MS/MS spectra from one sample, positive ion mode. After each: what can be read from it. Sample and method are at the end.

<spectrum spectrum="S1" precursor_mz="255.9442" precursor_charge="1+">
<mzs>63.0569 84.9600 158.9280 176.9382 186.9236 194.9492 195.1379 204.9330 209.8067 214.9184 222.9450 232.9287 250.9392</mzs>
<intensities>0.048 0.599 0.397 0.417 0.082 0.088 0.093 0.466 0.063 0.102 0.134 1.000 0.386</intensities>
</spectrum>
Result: Likely inorganic or metal-containing ion. Estimated probability 0.80. Retention 397 s.

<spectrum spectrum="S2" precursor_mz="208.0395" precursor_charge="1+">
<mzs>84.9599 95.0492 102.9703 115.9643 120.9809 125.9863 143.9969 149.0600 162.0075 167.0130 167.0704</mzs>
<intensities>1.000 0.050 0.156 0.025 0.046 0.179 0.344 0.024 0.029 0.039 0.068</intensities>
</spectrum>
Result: Likely inorganic or metal-containing ion. Estimated probability 0.80. Retention 394 s.

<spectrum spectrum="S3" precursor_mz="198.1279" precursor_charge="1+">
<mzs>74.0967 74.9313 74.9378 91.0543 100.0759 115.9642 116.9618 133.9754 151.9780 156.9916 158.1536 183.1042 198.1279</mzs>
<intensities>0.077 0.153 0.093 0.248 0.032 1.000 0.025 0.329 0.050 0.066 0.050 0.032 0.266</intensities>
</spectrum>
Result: Ion formula C14H16N+; adduct and structure open. Some main peaks are unassigned, so the spectrum may be mixed. Retention 403 s.

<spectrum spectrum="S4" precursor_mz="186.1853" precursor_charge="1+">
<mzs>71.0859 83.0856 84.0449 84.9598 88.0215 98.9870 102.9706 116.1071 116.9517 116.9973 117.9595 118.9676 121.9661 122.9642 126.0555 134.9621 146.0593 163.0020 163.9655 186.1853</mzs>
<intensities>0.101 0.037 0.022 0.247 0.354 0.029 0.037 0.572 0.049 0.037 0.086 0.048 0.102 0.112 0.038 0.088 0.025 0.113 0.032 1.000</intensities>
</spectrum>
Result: Ion C11H24NO+, likely [M+H]+ of C11H23NO; structure open. Retention 398 s.

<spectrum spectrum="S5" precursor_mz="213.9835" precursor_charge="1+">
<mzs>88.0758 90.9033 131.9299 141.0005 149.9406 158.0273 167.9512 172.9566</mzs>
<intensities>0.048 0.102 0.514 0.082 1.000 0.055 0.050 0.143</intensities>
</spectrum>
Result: Likely inorganic or metal-containing ion. Estimated probability 0.80. Retention 398 s.

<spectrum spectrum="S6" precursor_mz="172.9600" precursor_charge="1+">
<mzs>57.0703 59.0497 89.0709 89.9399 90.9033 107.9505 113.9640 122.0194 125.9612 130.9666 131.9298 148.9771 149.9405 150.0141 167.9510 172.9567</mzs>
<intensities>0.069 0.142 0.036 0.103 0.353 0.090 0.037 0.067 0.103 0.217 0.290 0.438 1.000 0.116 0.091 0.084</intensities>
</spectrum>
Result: Likely inorganic or metal-containing ion. Estimated probability 0.80. Retention 401 s.

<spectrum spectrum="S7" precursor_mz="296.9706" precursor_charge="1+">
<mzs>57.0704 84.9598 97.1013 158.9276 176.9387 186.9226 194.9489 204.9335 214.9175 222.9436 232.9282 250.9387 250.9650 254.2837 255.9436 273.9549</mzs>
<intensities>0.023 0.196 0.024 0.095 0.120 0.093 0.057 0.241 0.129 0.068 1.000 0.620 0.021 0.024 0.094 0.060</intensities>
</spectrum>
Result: Likely inorganic or metal-containing ion. Estimated probability 0.80. Retention 404 s.

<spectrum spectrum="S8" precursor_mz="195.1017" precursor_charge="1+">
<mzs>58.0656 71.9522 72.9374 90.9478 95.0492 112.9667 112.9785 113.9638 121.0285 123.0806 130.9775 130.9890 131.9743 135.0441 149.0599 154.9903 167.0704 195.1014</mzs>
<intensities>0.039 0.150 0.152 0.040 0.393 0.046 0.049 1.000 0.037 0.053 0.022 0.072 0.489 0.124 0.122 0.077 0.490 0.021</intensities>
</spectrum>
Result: Ion C11H15O3+, likely [M+H]+ of C11H14O3; structure open. Some main peaks are unassigned, so the spectrum may be mixed. Retention 394 s.

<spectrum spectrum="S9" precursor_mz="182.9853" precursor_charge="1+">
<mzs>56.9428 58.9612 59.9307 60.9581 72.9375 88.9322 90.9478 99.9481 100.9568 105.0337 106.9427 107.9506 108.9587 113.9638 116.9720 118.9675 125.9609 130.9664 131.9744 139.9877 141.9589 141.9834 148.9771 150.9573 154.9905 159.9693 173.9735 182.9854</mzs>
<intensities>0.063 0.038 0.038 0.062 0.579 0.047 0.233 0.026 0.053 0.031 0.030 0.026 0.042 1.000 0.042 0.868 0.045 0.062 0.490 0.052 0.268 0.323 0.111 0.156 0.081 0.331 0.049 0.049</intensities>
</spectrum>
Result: Likely inorganic or metal-containing ion. Estimated probability 0.80. Retention 398 s.

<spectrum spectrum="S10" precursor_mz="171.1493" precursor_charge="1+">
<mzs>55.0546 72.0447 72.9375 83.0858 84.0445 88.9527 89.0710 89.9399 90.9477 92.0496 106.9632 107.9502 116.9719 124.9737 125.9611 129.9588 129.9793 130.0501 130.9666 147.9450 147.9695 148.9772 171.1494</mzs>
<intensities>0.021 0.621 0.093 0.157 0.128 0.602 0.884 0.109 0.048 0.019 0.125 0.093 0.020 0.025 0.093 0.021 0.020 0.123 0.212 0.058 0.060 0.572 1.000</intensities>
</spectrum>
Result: Ion formula C9H19N2O+; adduct and structure open. Retention 404 s.

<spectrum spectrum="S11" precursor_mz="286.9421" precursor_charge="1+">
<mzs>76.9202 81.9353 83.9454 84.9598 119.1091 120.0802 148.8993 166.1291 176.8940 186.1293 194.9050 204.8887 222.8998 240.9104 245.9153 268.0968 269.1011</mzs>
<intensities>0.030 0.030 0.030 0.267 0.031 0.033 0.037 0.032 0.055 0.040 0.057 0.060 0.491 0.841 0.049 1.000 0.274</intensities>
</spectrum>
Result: Likely inorganic or metal-containing ion. Estimated probability 0.80. Retention 401 s.

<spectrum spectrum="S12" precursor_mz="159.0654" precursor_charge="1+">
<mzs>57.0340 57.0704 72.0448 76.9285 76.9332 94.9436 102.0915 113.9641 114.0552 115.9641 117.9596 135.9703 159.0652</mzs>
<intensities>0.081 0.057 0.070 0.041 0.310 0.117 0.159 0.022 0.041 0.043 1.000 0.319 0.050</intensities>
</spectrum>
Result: Likely inorganic or metal-containing ion. Estimated probability 0.80. Retention 396 s.

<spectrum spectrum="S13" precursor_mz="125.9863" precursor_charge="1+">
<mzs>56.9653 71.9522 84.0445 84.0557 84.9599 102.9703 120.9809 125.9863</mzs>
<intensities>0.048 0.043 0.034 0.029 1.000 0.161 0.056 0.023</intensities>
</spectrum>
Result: Reads as calcium adduct ion (CaC3H4NO2+). Estimated probability 0.65. Retention 393 s.

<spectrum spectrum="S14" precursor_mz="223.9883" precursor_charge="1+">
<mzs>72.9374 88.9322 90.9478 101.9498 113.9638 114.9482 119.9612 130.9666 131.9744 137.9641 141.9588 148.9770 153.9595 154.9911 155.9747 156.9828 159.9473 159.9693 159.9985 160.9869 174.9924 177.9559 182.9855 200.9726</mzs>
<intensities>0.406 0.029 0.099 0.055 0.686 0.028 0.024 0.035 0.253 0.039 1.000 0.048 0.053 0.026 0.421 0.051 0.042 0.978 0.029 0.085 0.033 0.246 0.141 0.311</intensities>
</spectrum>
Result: Likely inorganic or metal-containing ion. Estimated probability 0.80. Retention 400 s.

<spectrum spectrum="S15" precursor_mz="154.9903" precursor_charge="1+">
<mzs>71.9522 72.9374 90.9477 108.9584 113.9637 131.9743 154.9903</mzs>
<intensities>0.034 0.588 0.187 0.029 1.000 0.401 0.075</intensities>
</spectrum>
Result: Likely inorganic or metal-containing ion. Estimated probability 0.80. Retention 403 s.

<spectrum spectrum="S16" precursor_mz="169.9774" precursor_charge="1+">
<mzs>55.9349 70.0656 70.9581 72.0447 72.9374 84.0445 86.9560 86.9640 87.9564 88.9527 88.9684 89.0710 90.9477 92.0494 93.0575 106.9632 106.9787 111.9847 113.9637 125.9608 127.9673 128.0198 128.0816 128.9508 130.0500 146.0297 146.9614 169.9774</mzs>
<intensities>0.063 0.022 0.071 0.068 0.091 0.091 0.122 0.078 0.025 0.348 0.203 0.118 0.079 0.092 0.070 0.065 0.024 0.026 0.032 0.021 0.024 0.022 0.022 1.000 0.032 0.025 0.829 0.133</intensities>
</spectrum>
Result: Likely inorganic or metal-containing ion. Estimated probability 0.80. Retention 408 s.

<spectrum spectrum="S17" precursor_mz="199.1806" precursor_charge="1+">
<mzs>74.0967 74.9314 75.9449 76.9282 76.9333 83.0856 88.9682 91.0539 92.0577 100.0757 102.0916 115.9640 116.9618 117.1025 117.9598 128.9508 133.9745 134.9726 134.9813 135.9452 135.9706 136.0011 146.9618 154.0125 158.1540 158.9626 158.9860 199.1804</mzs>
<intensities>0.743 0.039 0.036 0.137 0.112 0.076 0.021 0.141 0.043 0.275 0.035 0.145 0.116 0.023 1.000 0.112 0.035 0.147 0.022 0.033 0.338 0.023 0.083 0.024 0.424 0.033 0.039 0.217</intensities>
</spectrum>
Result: Tentative composition C11H23N2O+. Some main peaks are unassigned, so the spectrum may be mixed. Retention 398 s.

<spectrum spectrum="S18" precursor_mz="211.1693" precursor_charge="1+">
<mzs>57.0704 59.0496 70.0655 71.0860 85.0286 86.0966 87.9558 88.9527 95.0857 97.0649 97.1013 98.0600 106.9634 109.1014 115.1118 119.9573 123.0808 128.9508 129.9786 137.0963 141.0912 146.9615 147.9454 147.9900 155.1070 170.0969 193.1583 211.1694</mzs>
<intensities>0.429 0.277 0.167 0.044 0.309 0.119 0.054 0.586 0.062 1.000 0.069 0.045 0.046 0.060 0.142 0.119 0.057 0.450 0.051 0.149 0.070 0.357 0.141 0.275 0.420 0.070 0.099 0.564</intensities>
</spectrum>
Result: Neutral losses: C4H8 to 155.1070. Low-mass fragments fit 155.1070 C9H15O2+, 141.0912 C8H13O2+, 137.0963 C9H13O+, 123.0808 C8H11O+, 109.1014 C8H13+, 97.1013 C7H13+, 97.0649 C6H9O+, 95.0857 C7H11+, 85.0286 C4H5O2+, 59.0496 C3H7O+, 57.0704 C4H9+. Retention 407 s.

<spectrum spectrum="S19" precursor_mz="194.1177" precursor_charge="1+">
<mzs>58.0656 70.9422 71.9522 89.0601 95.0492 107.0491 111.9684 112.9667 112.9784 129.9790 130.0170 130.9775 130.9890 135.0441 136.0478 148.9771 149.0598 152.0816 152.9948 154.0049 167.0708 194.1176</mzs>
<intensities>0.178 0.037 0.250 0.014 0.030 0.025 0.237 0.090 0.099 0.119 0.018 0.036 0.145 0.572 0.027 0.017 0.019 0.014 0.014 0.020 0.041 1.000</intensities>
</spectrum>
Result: Ion C11H16NO2+, likely [M]+ of C11H16NO2; structure open. Retention 400 s.

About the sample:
Mass spectrometer: Q Exactive
Preparation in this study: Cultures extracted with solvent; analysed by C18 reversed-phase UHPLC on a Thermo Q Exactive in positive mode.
Run type: standard
Method: C18 RP-UHPLC positive, Q Exactive
Title: cheese cultures - Jan 2018
Repository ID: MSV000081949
